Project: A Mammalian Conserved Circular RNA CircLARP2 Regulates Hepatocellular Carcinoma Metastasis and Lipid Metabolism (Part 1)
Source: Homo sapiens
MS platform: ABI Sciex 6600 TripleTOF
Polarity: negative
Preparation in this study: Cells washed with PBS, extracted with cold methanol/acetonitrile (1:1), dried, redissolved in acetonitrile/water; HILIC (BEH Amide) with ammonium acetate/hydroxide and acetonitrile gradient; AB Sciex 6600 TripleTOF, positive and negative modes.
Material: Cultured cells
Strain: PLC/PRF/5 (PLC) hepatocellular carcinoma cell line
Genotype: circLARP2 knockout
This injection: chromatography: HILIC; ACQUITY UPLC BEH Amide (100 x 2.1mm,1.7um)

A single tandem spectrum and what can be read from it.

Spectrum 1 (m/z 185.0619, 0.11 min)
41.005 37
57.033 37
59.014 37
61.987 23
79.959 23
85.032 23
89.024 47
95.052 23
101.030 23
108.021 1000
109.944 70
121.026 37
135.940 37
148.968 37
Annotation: Tentatively 4-Phenoxyphenol, Oc1ccc(Oc2ccccc2)cc1 (C12H10O2, [M-H]-). Likely class: Benzene and substituted derivatives. The spectrum may be mixed.
Possible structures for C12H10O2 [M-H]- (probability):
4-Phenoxyphenol, Oc1ccc(Oc2ccccc2)cc1 (0.50)
2-phenoxyphenol, Oc1ccccc1Oc1ccccc1 (0.03)
not listed (0.47)
